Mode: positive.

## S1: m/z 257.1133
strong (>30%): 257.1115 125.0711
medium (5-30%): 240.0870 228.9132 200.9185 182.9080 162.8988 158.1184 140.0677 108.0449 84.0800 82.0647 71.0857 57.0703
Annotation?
Losses from the precursor: NH3 to 240.0870, C5H8O4 to 125.0711. Small ions: 125.0711 C6H9N2O+, 108.0449 C6H6NO+, 82.0647 C5H8N+, 71.0857 C5H11+, 57.0703 C4H9+. Retention 2.2 min. Collision energy 32.

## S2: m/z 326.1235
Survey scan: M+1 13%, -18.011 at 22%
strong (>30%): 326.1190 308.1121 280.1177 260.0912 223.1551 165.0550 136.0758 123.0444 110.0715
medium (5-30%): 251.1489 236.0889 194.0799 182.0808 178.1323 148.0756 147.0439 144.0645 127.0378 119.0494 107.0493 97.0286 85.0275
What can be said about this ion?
Losses from the precursor: H2O to 308.1121, CH2O2 to 280.1177, C8H13NO5 to 123.0444. Small ions: 136.0758 C8H10NO+, 123.0444 C7H7O2+, 110.0715 C5H8N3+, 107.0493 C7H7O+, 97.0286 C5H5O2+. Often a marker: 136.0758 (tyrosine immonium), 110.0715 (histidine immonium); isomers are possible. Retention 2.1 min. Collision energy 32.

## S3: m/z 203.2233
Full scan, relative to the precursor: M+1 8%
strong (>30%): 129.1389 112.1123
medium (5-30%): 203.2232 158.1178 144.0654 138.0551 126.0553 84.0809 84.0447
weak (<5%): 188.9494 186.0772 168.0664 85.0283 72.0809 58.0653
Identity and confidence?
[M+H]+ of C10H26N4, probably Spermine, NCCCNCCCCNCCCN. Retention 2.1 min. Collision energy 32.

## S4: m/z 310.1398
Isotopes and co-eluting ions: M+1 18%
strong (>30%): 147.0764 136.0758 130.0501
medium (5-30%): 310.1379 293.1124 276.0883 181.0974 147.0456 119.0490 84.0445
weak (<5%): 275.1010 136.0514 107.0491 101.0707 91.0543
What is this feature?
Likely tyrosylglutamine, NC(=O)CCC(NC(=O)C(N)Cc1ccc(O)cc1)C(=O)O or a close isomer (C14H19N3O5, [M+H]+). Class: Carboxylic acids and derivatives. (p = 0.77). Retention 2.2 min. Collision energy 32.
Candidates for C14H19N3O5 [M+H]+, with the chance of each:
- tyrosylglutamine, NC(=O)CCC(NC(=O)C(N)Cc1ccc(O)cc1)C(=O)O, p=77%
- something else, p=23%
Peak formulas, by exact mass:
- 84.0445 C4H6NO+
- 119.0490 C8H7O+
- 130.0501 C5H8NO3+
- 136.0758 C8H10NO+
- 147.0764 C5H11N2O3+
- 181.0974 C9H13N2O2+
- 310.1379 precursor

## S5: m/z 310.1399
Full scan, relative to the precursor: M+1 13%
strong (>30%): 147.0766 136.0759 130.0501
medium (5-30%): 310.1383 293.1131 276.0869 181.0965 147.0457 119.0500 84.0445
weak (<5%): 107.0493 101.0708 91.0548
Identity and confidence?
Likely tyrosylglutamine, NC(=O)CCC(NC(=O)C(N)Cc1ccc(O)cc1)C(=O)O or a close isomer (C14H19N3O5, [M+H]+). Class: Carboxylic acids and derivatives. (p = 0.77). Retention 2.1 min. Collision energy 32.
Candidates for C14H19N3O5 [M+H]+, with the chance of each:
- tyrosylglutamine, NC(=O)CCC(NC(=O)C(N)Cc1ccc(O)cc1)C(=O)O, p=77%
- something else, p=23%
Peak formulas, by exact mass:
- 84.0445 C4H6NO+
- 119.0500 C8H7O+
- 130.0501 C5H8NO3+
- 136.0759 C8H10NO+
- 147.0766 C5H11N2O3+
- 181.0965 C9H13N2O2+
- 293.1131 C14H17N2O5+ (loss of NH3)
- 310.1383 precursor

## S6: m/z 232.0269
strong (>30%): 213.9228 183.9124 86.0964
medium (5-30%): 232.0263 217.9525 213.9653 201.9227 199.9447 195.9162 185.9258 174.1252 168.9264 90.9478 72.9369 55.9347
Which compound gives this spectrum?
Reads as inorganic or metal-containing ion. (p = 0.80) The spectrum may be mixed. Retention 2.1 min. Collision energy 32.

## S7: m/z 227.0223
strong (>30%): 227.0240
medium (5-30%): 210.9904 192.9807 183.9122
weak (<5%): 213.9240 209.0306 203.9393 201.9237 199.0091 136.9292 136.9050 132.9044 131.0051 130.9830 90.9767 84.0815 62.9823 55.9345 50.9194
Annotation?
Reads as inorganic or metal-containing ion. (p = 0.80). Retention 2.2 min. Collision energy 32.

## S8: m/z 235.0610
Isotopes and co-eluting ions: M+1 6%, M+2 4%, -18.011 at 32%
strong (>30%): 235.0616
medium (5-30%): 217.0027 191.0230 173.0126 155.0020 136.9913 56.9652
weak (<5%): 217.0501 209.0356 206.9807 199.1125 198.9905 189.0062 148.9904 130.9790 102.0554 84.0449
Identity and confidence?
Probably not a sample metabolite as such: iron adduct ion, FeC6H17N3O3+. This scan alone may not settle the call. (p = 0.80). Retention 2.1 min. Collision energy 32.

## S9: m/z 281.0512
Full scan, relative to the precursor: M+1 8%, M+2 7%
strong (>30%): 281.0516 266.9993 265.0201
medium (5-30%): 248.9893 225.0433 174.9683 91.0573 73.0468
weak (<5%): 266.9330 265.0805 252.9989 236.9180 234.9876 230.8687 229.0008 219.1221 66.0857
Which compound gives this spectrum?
Reads as siloxane background ion. (p = 0.95). Retention 2.2 min. Collision energy 32.

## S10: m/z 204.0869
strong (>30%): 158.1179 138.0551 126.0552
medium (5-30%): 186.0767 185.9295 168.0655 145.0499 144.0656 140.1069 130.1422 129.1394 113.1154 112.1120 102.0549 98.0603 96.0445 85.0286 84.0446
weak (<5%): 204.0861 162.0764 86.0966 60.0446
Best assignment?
C8H14NO5+; most likely C8H13NO5 as [M+H]+. No structure assigned. (p = 0.77) The spectrum may be mixed. Retention 2.1 min. Collision energy 32.
Candidates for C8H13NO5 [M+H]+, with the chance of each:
- N2-Acetyl-aminoadipate, CC(=O)NC(CCCC(=O)O)C(=O)O, p=20%
- something else, p=80%
Peak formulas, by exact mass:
- 60.0446 C2H6NO+
- 84.0446 C4H6NO+
- 85.0286 C4H5O2+
- 86.0966 C5H12N+
- 96.0445 C5H6NO+
- 98.0603 C5H8NO+
- 102.0549 C4H8NO2+
- 126.0552 C6H8NO2+ (loss of C2H6O3)
- 138.0551 C7H8NO2+ (loss of CH6O3)
- 144.0656 C6H10NO3+ (loss of C2H4O2)
- 145.0499 C6H9O4+ (loss of C2H5NO)
- 162.0764 C6H12NO4+ (loss of C2H2O)
- 168.0655 C8H10NO3+ (loss of 2 H2O)
- 186.0767 C8H12NO4+ (loss of H2O)
- 204.0861 precursor

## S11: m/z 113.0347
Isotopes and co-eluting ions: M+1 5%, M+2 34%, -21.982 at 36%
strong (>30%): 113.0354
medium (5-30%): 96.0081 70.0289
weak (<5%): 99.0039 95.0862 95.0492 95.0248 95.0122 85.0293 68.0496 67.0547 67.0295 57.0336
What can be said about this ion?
Likely Uracil, O=c1cc[nH]c(=O)[nH]1 or a close isomer (C4H4N2O2, [M+H]+). Class: Diazines. (p = 0.80). Retention 2.1 min. Collision energy 32.
Candidates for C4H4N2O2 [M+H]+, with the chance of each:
- Uracil, O=c1cc[nH]c(=O)[nH]1, p=43%
- something else, p=57%
Peak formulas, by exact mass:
- 70.0289 C3H4NO+ (loss of HNCO)
- 95.0248 C4H3N2O+ (loss of H2O)
- 96.0081 C4H2NO2+ (loss of NH3)
- 113.0354 precursor

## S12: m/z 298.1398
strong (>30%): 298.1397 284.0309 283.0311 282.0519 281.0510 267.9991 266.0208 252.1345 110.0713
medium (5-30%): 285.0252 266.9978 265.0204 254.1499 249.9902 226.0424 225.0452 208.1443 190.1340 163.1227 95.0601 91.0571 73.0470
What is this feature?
Ion formula probably C13H20N3O5+. Another ion of the same compound would help confirm this. Much of the strong signal is not assigned to this ion. The spectrum may be mixed. Retention 2.2 min. Collision energy 32.

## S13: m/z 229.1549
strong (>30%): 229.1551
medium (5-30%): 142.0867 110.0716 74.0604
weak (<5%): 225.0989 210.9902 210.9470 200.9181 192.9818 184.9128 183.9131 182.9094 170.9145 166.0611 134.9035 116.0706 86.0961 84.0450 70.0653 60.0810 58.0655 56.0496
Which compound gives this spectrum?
Ion formula probably C11H21N2O3+. This scan alone may not settle the call. (p = 0.82) The spectrum may be mixed. Retention 2.1 min. Collision energy 32.
Peak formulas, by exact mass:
- 56.0496 C3H6N+
- 58.0655 C3H8N+
- 60.0810 C3H10N+
- 70.0653 C4H8N+
- 74.0604 C3H8NO+
- 84.0450 C4H6NO+
- 86.0961 C5H12N+
- 116.0706 C5H10NO2+
- 142.0867 C7H12NO2+ (loss of C4H9NO)
- 229.1551 precursor

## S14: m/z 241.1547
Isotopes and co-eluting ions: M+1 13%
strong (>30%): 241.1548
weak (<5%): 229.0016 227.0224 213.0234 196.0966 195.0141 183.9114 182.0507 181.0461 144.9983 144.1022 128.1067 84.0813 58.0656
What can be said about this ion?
Ion formula probably C12H21N2O3+. Retention 2.2 min. Collision energy 32.

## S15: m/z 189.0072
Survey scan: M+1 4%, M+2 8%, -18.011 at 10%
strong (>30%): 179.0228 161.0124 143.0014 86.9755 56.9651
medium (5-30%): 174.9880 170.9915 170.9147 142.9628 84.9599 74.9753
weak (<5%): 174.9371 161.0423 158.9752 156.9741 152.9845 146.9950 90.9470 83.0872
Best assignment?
Probably not a sample metabolite as such: calcium adduct ion, CaC5H9O5+. (p = 0.87). Retention 2.1 min. Collision energy 32.

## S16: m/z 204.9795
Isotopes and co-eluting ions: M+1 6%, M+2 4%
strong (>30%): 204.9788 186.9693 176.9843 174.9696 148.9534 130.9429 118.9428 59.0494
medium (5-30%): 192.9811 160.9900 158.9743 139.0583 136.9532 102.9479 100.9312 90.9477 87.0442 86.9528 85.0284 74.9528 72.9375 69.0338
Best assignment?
Reads as inorganic or metal-containing ion. (p = 0.80). Retention 2.1 min. Collision energy 32.

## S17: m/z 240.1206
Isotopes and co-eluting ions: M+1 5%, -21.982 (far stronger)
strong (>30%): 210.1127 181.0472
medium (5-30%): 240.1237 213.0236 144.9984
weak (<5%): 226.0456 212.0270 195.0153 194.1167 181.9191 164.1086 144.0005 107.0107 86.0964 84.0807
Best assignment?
[M+Na]+ of C10H19NO4, probably Propionylcarnitine, CCC(=O)OC(CC(=O)[O-])C[N+](C)(C)C. This scan alone may not settle the call. (p = 0.81). Retention 2.1 min. Collision energy 32.
Candidates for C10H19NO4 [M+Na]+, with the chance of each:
- Propionylcarnitine, CCC(=O)OC(CC(=O)[O-])C[N+](C)(C)C, p=81%
- something else, p=19%
Peak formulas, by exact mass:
- 107.0107 C4H4NaO2+
- 181.0472 C7H10NaO4+ (*CC(CC(=O)[O-])OC(=O)CC)
- 240.1237 precursor

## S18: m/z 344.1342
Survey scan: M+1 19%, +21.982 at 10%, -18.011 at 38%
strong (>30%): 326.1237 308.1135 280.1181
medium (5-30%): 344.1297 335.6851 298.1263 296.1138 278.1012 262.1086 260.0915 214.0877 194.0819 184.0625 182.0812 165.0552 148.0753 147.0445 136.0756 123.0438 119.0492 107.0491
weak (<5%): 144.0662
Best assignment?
Likely N-Fructosyl tyrosine, O=C(O)C(Cc1ccc(O)cc1)NCC1(O)OC(CO)C(O)C1O or a close isomer (C15H21NO8, [M+H]+). Class: Carboxylic acids and derivatives. (p = 0.81). Retention 2.1 min. Collision energy 32.
Candidates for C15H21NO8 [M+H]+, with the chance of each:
- N-(1-deoxy-fructopyranos-1-yl)-tyrosine betaine, O=C(O)C(Cc1ccc(O)cc1)NCC1(O)OCC(O)C(O)C1O, p=18%
- N-Fructosyl tyrosine, O=C(O)C(Cc1ccc(O)cc1)NCC1(O)OC(CO)C(O)C1O, p=17%
- O=C(O)C(Cc1ccc(O)cc1)NCC(=O)C(O)C(O)C(O)CO, p=3%
- something else, p=62%
Peak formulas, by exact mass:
- 107.0491 C7H7O+
- 119.0492 C8H7O+
- 123.0438 C7H7O2+
- 136.0756 C8H10NO+
- 144.0662 C6H10NO3+
- 147.0445 C9H7O2+
- 148.0753 C9H10NO+
- 165.0552 C9H9O3+
- 182.0812 C9H12NO3+
- 194.0819 C10H12NO3+
- 260.0915 C14H14NO4+ (loss of CH8O4)
- 262.1086 C14H16NO4+ (loss of CH6O4)
- 280.1181 C14H18NO5+ (loss of CH2O2 + H2O)
- 296.1138 C14H18NO6+ (loss of CH4O2)
- 308.1135 C15H18NO6+ (loss of 2 H2O)
- 326.1237 C15H20NO7+ (loss of H2O)

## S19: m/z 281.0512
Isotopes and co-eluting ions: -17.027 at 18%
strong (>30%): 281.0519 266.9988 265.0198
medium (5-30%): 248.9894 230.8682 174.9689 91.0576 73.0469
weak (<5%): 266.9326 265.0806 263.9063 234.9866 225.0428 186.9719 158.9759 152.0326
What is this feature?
Reads as siloxane background ion. (p = 0.95). Retention 2.1 min. Collision energy 32.

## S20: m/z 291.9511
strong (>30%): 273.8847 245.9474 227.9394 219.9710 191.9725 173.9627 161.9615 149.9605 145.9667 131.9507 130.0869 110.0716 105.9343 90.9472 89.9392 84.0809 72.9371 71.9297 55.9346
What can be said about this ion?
Reads as inorganic or metal-containing ion. (p = 0.80). Retention 2.1 min. Collision energy 32.

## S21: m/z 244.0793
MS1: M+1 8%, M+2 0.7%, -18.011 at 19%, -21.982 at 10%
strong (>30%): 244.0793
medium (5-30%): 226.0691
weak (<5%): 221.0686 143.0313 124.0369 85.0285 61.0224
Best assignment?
[M+Na]+ of C8H15NO6; best candidate, uncertain: N-Acetyl-D-Mannosamine, CC(=O)NC(C=O)C(O)C(O)C(O)CO. Class: Organooxygen compounds. (p = 0.68). Retention 2.1 min. Collision energy 32.
Candidates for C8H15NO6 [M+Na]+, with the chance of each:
- N-Acetyl-D-Mannosamine, CC(=O)NC(C=O)C(O)C(O)C(O)CO, p=68%
- N-acetylglucosamine, CC(=O)NC1C(O)OC(CO)C(O)C1O, p=7%
- something else, p=25%
Peak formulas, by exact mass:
- 85.0285 C4H5O2+
- 124.0369 C4H7NNaO2+
- 143.0313 C4H8NaO4+
- 226.0691 C8H13NNaO5+ (loss of H2O)
- 244.0793 precursor

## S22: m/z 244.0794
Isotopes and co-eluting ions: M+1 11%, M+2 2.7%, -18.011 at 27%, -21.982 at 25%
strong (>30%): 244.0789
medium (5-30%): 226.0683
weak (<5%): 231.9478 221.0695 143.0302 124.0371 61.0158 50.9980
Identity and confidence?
[M+Na]+ of C8H15NO6; best candidate, uncertain: N-Acetyl-D-Mannosamine, CC(=O)NC(C=O)C(O)C(O)C(O)CO. Class: Organooxygen compounds. (p = 0.67). Retention 2.2 min. Collision energy 32.
Candidates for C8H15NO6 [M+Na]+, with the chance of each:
- N-Acetyl-D-Mannosamine, CC(=O)NC(C=O)C(O)C(O)C(O)CO, p=67%
- N-acetylglucosamine, CC(=O)NC1C(O)OC(CO)C(O)C1O, p=7%
- something else, p=26%
Peak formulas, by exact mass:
- 124.0371 C4H7NNaO2+
- 226.0683 C8H13NNaO5+ (loss of H2O)
- 244.0789 precursor

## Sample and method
Sample origin: Homo sapiens
Mass spectrometer: Thermo Q Exactive HF-X Orbitrap
Clinical group: low semen quality
Material: seminal plasma
Birth outcome: Live birth
Run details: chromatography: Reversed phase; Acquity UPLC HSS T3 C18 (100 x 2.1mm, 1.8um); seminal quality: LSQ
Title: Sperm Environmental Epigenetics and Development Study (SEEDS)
